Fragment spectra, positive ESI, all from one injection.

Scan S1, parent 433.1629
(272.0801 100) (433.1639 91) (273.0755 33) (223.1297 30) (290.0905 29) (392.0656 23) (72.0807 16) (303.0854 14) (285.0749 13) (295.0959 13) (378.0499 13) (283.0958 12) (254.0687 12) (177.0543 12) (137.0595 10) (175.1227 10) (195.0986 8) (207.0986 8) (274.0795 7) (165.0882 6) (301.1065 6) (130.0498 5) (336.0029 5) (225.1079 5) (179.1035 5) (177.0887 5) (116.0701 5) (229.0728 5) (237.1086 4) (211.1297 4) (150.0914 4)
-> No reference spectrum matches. Formula: undetermined. By mass alone: 130.0498 C5H8NO3+, 72.0807 C4H10N+. It comes off at 4.0 min.

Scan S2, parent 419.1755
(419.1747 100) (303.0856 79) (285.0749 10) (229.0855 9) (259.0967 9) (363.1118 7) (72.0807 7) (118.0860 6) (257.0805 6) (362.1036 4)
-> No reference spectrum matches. Formula: undetermined. By mass alone: 118.0860 C5H12NO2+, 72.0807 C4H10N+. It comes off at 4.0 min.

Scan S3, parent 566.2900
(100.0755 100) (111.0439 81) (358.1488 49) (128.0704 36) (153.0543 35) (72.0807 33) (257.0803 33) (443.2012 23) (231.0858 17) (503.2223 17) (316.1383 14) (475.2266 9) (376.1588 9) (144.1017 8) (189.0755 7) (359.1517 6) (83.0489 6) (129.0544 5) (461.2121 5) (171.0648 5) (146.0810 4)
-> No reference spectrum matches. Ranked ion formulas (unconfirmed): C24H44N3O12+, score 0.22. By mass alone: 153.0543 C8H9O3+, 144.1017 C7H14NO2+, 129.0544 C6H9O3+, 128.0704 C6H10NO2+, 111.0439 C6H7O2+, 100.0755 C5H10NO+, 83.0489 C5H7O+, 72.0807 C4H10N+. It comes off at 4.0 min.

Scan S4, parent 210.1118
(154.0496 100)(C7H8NO3+ (loss of C4H8)) (112.0392 16)(C5H6NO2+ (loss of C6H10O)) (191.0700 16) (168.0653 11)(C8H10NO3+ (loss of C3H6)) (210.1122 8)(C11H16NO3+ (precursor)) (179.0337 5) (192.0736 5) (150.0547 4)(C8H8NO2+ (loss of C3H8O))
-> C11H16NO3+; most likely C11H15NO3 as [M+H]+. No structure assigned. It comes off at 4.0 min.

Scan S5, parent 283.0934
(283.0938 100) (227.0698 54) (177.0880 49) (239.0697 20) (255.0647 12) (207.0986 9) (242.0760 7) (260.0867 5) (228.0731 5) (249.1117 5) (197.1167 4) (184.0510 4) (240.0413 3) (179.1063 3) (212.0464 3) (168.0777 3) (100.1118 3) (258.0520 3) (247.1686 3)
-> Tentative composition C15H16NaO4+. This scan alone may not settle the call. It comes off at 4.0 min.

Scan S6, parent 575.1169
(301.0700 100)(C16H13O6+) (302.0734 23) (283.0595 18)(C16H11O5+) (513.1166 18)(C29H21O9+ (loss of CH2O3)) (557.1048 11)(C30H21O11+ (loss of H2O)) (477.0951 10)(C29H17O7+ (loss of CH6O5)) (151.0724 9) (487.1379 9)(C28H23O8+ (loss of C2O4)) (467.1113 8)(C28H19O7+) (495.1054 7)(C29H19O8+ (loss of CH4O4)) (439.1170 7)(C27H19O6+) (451.1139 7) (415.0797 7)(C24H15O7+) (539.0939 7) (111.0440 6)(C6H7O2+) (297.0750 6)(C17H13O5+) (449.1007 5)(C28H17O6+) (273.0750 5)(C15H13O5+) (433.0984 5) (285.0753 5)(C16H13O5+) (153.0543 5)(C8H9O3+) (163.0722 5) (81.0334 5)(C5H5O+)
-> C30H23O12+; most likely C30H22O12 as [M+H]+. No structure assigned. It comes off at 4.0 min.
Possible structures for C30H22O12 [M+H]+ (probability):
  COc1cc(O)c2c(c1)C1=C(C3=C4c5cc(OC)cc(O)c5C(=O)OC4(C)C=C(O)C3=O)C(=O)C(O)=CC1(C)OC2=O: 7%
  Rubroskyrin, CC1=CC(=O)c2c(O)c3c(c(O)c2C1=O)C1C(O)C(C3=O)C23C(=O)c4c(O)c(C)cc(O)c4C(O)=C2C(=O)CC(O)C13: 4%
  not listed: 89%

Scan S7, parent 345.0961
(273.0752 100)(C15H13O5+ (loss of C3H4O2)) (303.0855 48)(C16H15O6+ (loss of C2H2O)) (259.0960 16)(C15H15O4+ (loss of C3H2O3)) (285.0750 13)(C16H13O5+ (loss of C2H4O2)) (177.0879 11) (274.0786 10) (229.0854 8)(C14H13O3+) (207.0985 7) (304.0890 5) (257.0803 5)(C15H13O4+ (loss of C3H4O3)) (163.0723 5)
-> C18H17O7+; most likely C18H16O7 as [M+H]+. No structure assigned. It comes off at 4.0 min.

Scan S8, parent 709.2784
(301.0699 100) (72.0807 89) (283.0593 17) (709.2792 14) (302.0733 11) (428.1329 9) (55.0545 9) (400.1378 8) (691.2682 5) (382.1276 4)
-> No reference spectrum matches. Ranked ion formulas (unconfirmed): C33H45N2O15+, score 0.08. By mass alone: 72.0807 C4H10N+, 55.0545 C4H7+. It comes off at 4.0 min.

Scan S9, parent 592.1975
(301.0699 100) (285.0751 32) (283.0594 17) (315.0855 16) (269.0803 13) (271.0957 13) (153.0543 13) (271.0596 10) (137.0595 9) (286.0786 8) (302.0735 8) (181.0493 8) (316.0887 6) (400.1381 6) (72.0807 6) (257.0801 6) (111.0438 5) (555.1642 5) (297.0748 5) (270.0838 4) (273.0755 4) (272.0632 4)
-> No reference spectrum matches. Ranked ion formulas (unconfirmed): C23H34N3O15+, score 0.12. By mass alone: 153.0543 C8H9O3+, 72.0807 C4H10N+. It comes off at 4.0 min.

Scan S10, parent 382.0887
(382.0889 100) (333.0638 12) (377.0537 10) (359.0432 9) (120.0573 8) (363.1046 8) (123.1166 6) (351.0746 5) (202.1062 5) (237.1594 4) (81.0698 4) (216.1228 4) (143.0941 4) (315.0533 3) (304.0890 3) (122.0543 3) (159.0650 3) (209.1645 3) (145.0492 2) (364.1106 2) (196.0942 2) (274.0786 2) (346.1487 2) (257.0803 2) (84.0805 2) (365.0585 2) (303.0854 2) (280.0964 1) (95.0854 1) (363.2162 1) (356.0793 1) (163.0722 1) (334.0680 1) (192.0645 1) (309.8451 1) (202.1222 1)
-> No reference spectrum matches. Formula: undetermined. By mass alone: 159.0650 C7H11O4+, 145.0492 C6H9O4+, 123.1166 C9H15+, 95.0854 C7H11+, 84.0805 C5H10N+, 81.0698 C6H9+. It comes off at 4.0 min.

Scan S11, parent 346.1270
(303.0855 100)(C16H15O6+ (loss of C2H5N)) (285.0750 63)(C16H13O5+ (loss of C2H7NO)) (346.1275 27)(C18H20NO6+ (precursor)) (328.1171 24)(C18H18NO5+ (loss of H2O)) (259.0960 23)(C15H15O4+ (loss of C3H5NO2)) (229.0854 16)(C14H13O3+) (304.0889 11) (257.0803 11)(C15H13O4+ (loss of C3H7NO2)) (286.0785 8) (273.0754 4)(C15H13O5+ (loss of C3H7NO))
-> Tentative composition C18H20NO6+. This scan alone may not settle the call. It comes off at 4.1 min.

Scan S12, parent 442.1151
(273.0753 100)(C15H13O5+) (285.0751 49)(C16H13O5+) (89.0054 36)(C3H5OS+) (303.0856 18)(C16H15O6+) (61.0108 14)(C2H5S+) (442.1096 11) (274.0787 10) (257.0802 7)(C15H13O4+) (286.0785 6) (398.1199 5) (295.0567 5)
-> C19H24NO9S+; most likely C19H20O9S as [M+NH4]+. No structure assigned. This ion alone may not settle the call. It comes off at 4.1 min.

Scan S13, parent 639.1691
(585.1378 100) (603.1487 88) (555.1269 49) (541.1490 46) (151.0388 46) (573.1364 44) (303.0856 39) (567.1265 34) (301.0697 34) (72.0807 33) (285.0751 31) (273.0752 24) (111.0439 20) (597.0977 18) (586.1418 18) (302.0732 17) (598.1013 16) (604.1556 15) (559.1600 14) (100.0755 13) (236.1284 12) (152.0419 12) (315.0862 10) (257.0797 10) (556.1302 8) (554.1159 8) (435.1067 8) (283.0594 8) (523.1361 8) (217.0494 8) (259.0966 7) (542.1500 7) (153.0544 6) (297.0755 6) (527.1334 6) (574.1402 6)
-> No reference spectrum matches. Formula: undetermined. Neutral losses: 2 H2O to 603.1487, 3 H2O to 585.1378. By mass alone: 153.0544 C8H9O3+, 111.0439 C6H7O2+, 100.0755 C5H10NO+, 72.0807 C4H10N+. It comes off at 4.1 min.

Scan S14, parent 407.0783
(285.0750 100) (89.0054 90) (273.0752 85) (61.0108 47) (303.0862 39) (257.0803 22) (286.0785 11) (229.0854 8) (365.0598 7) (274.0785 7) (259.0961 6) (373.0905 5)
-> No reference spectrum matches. Ranked ion formulas (unconfirmed): C11H23N2O10S2+, score 0.54. If C11H23N2O10S2+: fragment formulas: 373.0905 C11H21N2O10S+, 303.0862 C8H19N2O8S+, 285.0750 C8H17N2O7S+, 273.0752 C7H17N2O7S+, 259.0961 C7H19N2O6S+, 257.0803 C7H17N2O6S+, 229.0854 C6H17N2O5S+, 89.0054 C3H5OS+, 61.0108 C2H5S+. It comes off at 4.1 min.

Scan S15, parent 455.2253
(455.2253 100)(C22H32N4NaO5+ (precursor)) (349.1836 37)(C15H26N4NaO4+) (331.1731 17)(C15H24N4NaO3+) (313.1626 12)(C15H22N4NaO2+) (321.1889 5)(C14H26N4NaO3+) (350.1869 4) (306.1415 2)(C13H21N3NaO4+) (332.1764 2)
-> [M+Na]+ of C22H32N4O5; a weak lead is CC(C)CC1NC(=O)C(C)N(C)C(=O)CNC(=O)C(C(O)c2ccccc2)N(C)C1=O or something close to it. It comes off at 4.1 min.
Possible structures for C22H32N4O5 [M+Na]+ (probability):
  CC(C)CC1NC(=O)C(C)N(C)C(=O)CNC(=O)C(C(O)c2ccccc2)N(C)C1=O: 52%
  not listed: 48%

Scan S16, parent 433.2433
(58.0653 100)(C3H8N+) (160.0753 90)(C10H10NO+) (214.1182 55)(C9H16N3O3+) (238.1545 39)(C12H20N3O2+) (415.2329 29)(C22H31N4O4+ (loss of H2O)) (199.1437 28)(C10H19N2O2+) (169.0604 24)(C7H9N2O3+) (171.1487 21)(C9H19N2O+) (217.0968 20)(C12H13N2O2+) (115.0864 17)(C5H11N2O+) (327.2019 17)(C15H27N4O4+) (302.1490 15)(C16H20N3O3+) (312.1698 15)(C18H22N3O2+) (141.0656 15)(C6H9N2O2+) (210.1596 14)(C11H20N3O+) (224.1388 14)(C11H18N3O2+) (134.0962 13)(C9H12N+) (143.0812 12)(C6H11N2O2+) (132.0806 12)(C9H10N+) (86.0962 11)(C5H12N+) (304.0890 10) (320.1595 9)(C16H22N3O4+) (303.0857 8) (129.0656 8)(C5H9N2O2+) (286.0785 6) (150.0911 6)(C9H12NO+) (285.0750 6) (270.1804 5)(C13H24N3O3+) (242.1496 5)(C11H20N3O3+) (416.2370 5) (161.0788 5) (189.1021 4)(C11H13N2O+) (403.1624 4)
-> [M+H]+ of C22H32N4O5; a weak lead is CC(C)CC1NC(=O)C(C)N(C)C(=O)CNC(=O)C(C(O)c2ccccc2)N(C)C1=O or something close to it. Likely class: Carboxylic acids and derivatives. It comes off at 4.1 min.
Possible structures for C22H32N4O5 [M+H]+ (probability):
  CC(C)CC1NC(=O)C(C)N(C)C(=O)CNC(=O)C(C(O)c2ccccc2)N(C)C1=O: 66%
  not listed: 34%

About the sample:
Organism or sample type: Alternaria
Mass spectrometer: Q Exactive
Study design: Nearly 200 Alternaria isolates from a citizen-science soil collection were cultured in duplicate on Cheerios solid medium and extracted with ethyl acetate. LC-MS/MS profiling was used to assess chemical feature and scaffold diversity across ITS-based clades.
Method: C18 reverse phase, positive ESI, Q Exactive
Time: 3 weeks
Material: fungal culture extract
Extract: ethyl acetate
Dataset: Chemical and Genetic Fungal Diversity
